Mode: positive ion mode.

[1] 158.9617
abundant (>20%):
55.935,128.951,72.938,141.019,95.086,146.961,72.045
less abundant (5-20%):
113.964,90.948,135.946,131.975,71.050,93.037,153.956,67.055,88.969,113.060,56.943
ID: Reads as iron adduct ion (FeC3H5NO3+). Estimated probability 0.97. tR 3.0 min.

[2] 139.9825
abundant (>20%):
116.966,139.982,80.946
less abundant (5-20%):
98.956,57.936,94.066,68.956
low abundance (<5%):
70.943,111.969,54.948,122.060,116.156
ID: Reads as inorganic or metal-containing ion. Estimated probability 0.80. tR 2.9 min.

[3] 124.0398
abundant (>20%):
124.040 [precursor],112.040
less abundant (5-20%):
96.045 [C5H6NO+ (CO lost)]
low abundance (<5%):
57.987,57.050
ID: Ion C6H6NO2+, likely [M+H]+ of C6H5NO2; structure open. This scan alone may not settle the call. Estimated probability 0.78. tR 3.0 min.
Chance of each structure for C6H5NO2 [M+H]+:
- Picolinic acid, O=C(O)c1ccccn1: 0.09
- 5-hydroxypyridine-2-carbaldehyde, O=Cc1ccc(O)cn1: 0.03
- other: 0.88

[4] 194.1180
abundant (>20%):
194.118 [precursor],135.044 [C8H7O2+ (C3H9N lost)],58.066 [C3H8N+ (C8H8O2 lost)]
less abundant (5-20%):
170.973,141.971,149.060 [C9H9O2+ (C2H7N lost)],122.830,99.875,62.975
ID: [M]+ of C11H16NO2; best candidate, uncertain: (4-carboxyphenyl)methyl-trimethylazanium, C[N+](C)(C)Cc1ccc(C(=O)O)cc1. Estimated probability 0.54. tR 3.0 min.
Chance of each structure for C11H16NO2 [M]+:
- (4-carboxyphenyl)methyl-trimethylazanium, C[N+](C)(C)Cc1ccc(C(=O)O)cc1: 0.54
- (3-carboxyphenyl)methyl-trimethylazanium, C[N+](C)(C)Cc1cccc(C(=O)O)c1: 0.06
- other: 0.40

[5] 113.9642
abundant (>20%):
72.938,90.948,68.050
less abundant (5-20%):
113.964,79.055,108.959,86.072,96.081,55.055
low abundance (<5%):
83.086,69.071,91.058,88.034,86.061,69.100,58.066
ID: Reads as iron adduct ion (FeC2H4NO+). Estimated probability 0.97. tR 3.0 min.

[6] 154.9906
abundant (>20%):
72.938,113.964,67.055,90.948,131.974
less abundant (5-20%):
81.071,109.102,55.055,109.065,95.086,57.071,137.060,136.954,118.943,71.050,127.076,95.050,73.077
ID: Reads as iron adduct ion (FeC4H7N2O+). Estimated probability 0.95. tR 3.0 min.

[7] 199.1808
abundant (>20%):
74.097 [C4H12N+ (C7H11NO lost)],199.182 [precursor]
less abundant (5-20%):
100.076 [C5H10NO+ (C6H13N lost)],55.935,125.003,128.951,55.055 [C4H7+ (C7H16N2O lost)],69.071 [C5H9+ (C6H14N2O lost)],83.086 [C6H11+ (C5H12N2O lost)],106.992,146.962,93.070 [C7H9+ (C4H14N2O lost)],158.962,72.045 [C3H6NO+ (C8H17N lost)],67.055 [C5H7+ (C6H16N2O lost)],81.071 [C6H9+ (C5H14N2O lost)],97.008,158.003
ID: Tentative composition C11H23N2O+. Estimated probability 0.57. tR 3.0 min.
Chance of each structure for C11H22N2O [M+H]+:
- 3-cyclohexyl-1,1-diethylurea, CCN(CC)C(=O)NC1CCCCC1: 0.35
- other: 0.65

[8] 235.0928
abundant (>20%):
56.050 [C3H6N+ (C5H9NO6 lost)],102.056 [C4H8NO2+ (C4H7NO4 lost)],235.093 [precursor],160.061 [C6H10NO4+ (C2H5NO2 lost)],132.066 [C5H10NO3+ (C3H5NO3 lost)]
less abundant (5-20%):
189.087 [C7H13N2O4+ (CH2O2 lost)],57.071 [C4H9+ (C4H6N2O6 lost)],217.082 [C8H13N2O5+ (H2O lost)],88.040 [C3H6NO2+ (C5H9NO4 lost)],60.045 [C2H6NO+ (C6H9NO5 lost)],86.061 [C4H8NO+ (C4H7NO5 lost)],179.108
low abundance (<5%):
74.061
ID: [M+H]+ of C8H14N2O6; best candidate, uncertain: Ethylenediaminetriacetic acid, O=C(O)CNCCN(CC(=O)O)CC(=O)O. Estimated probability 0.70. tR 3.0 min.
Chance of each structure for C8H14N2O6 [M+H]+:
- Ethylenediaminetriacetic acid, O=C(O)CNCCN(CC(=O)O)CC(=O)O: 0.70
- other: 0.30

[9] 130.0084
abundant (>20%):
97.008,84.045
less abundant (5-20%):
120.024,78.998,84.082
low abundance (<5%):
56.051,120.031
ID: Reads as aluminium adduct ion (AlC3H5NO3+). Estimated probability 0.52. tR 3.1 min.

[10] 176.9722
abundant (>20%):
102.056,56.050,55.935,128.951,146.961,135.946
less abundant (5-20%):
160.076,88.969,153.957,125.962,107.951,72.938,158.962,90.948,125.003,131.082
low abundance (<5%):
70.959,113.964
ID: Reads as iron adduct ion (FeC3H7NO4+). This scan alone may not settle the call. Estimated probability 0.92. tR 3.0 min.

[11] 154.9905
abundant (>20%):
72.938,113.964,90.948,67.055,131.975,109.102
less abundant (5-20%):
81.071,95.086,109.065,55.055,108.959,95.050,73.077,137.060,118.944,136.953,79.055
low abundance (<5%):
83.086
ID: Reads as iron adduct ion (FeC4H7N2O+). Estimated probability 0.95. tR 3.1 min.

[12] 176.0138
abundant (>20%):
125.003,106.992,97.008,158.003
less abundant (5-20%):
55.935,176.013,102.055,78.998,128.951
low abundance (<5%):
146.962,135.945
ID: Precursor loses H2O to 158.003. tR 2.9 min.

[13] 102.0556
abundant (>20%):
85.029 [C4H5O2+ (NH3 lost)],56.966
less abundant (5-20%):
57.034 [C3H5O+ (CH3NO lost)],102.056 [precursor],56.050 [C3H6N+ (CH2O2 lost)],74.061 [C3H8NO+ (CO lost)],84.045 [C4H6NO+ (H2O lost)],60.045 [C2H6NO+ (C2H2O lost)],58.066 [C3H8N+ (CO2 lost)],97.008
low abundance (<5%):
57.071
ID: Ion C4H8NO2+, likely [M+H]+ of C4H7NO2; structure open. Estimated probability 0.74. tR 2.9 min.
Chance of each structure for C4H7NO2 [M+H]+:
- Acetoacetamide, CC(=O)CC(N)=O: 0.27
- other: 0.73

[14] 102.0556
abundant (>20%):
85.029 [C4H5O2+ (NH3 lost)],56.966
less abundant (5-20%):
57.034 [C3H5O+ (CH3NO lost)],102.056 [precursor],56.050 [C3H6N+ (CH2O2 lost)],74.061 [C3H8NO+ (CO lost)],84.045 [C4H6NO+ (H2O lost)],60.045 [C2H6NO+ (C2H2O lost)],97.008
low abundance (<5%):
58.066 [C3H8N+ (CO2 lost)],57.071
ID: Ion C4H8NO2+, likely [M+H]+ of C4H7NO2; structure open. Estimated probability 0.73. tR 3.0 min.
Chance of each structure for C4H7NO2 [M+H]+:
- Acetoacetamide, CC(=O)CC(N)=O: 0.27
- other: 0.73

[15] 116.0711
abundant (>20%):
70.066 [C4H8N+ pyrrolinium (proline/pyrrolidine immonium)],116.071 [precursor]
less abundant (5-20%):
88.076 [C4H10NO+ (CO lost)],93.037
low abundance (<5%):
71.050 [C4H7O+ (CH3NO lost)],75.027,74.938,59.946
ID: [M+H]+ of C5H9NO2, probably Proline, O=C(O)C1CCCN1. Estimated probability 0.72. tR 3.0 min.
Chance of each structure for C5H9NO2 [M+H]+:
- Proline, O=C(O)C1CCCN1: 0.72
- other: 0.28

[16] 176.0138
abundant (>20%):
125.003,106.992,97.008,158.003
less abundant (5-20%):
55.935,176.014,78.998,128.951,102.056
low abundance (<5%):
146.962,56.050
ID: Precursor loses H2O to 158.003. tR 3.0 min.

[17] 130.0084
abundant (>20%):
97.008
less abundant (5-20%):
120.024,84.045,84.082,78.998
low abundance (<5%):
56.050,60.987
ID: Reads as aluminium adduct ion (AlC3H5NO3+). Estimated probability 0.52. tR 3.0 min.

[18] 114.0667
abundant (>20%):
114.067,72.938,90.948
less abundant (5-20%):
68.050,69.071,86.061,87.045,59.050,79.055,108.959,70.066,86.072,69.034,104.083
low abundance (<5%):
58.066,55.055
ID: Tentative composition C4H8N3O+. tR 3.0 min.

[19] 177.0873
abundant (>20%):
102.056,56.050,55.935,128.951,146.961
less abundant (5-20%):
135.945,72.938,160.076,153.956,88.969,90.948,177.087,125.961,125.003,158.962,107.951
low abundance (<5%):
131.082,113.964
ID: [M+H]+ of C6H12N2O4, probably Ethylenediaminediacetic acid, O=C(O)CNCCNCC(=O)O. Some main peaks are unassigned, so the spectrum may be mixed. tR 2.9 min.

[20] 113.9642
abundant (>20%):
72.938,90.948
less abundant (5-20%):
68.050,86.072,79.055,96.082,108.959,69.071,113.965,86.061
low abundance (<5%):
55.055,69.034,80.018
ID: Reads as iron adduct ion (FeC2H4NO+). Estimated probability 0.97. tR 3.1 min.

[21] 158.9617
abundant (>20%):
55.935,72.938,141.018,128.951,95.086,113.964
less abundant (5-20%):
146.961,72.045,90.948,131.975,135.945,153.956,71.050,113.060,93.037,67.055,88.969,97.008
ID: Reads as iron adduct ion (FeC3H5NO3+). Estimated probability 0.97. tR 3.1 min.

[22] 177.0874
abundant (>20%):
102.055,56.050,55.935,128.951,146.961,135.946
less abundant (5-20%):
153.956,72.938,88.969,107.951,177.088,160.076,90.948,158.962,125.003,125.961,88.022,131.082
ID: [M+H]+ of C6H12N2O4; best candidate, uncertain: Ethylenediaminediacetic acid, O=C(O)CNCCNCC(=O)O. Some main peaks are unassigned, so the spectrum may be mixed. tR 3.1 min.

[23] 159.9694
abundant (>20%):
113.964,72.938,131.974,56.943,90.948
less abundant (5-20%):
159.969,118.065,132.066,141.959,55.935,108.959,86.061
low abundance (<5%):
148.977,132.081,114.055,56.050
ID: Reads as inorganic or metal-containing ion. Estimated probability 0.80. tR 2.9 min.

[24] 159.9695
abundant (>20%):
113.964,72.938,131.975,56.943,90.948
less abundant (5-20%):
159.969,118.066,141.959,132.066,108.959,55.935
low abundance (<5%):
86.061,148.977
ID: Reads as inorganic or metal-containing ion. Estimated probability 0.80. tR 3.0 min.

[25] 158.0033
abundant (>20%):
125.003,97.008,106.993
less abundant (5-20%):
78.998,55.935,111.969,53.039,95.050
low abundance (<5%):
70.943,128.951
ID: Unknown. tR 3.0 min.

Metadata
Organism or sample type: Mus musculus domesticus
Acquired on: Q Exactive
Run details: material: serum
Project: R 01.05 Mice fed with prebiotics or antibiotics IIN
Tags: Mice serum, antibiotics, prebiotics
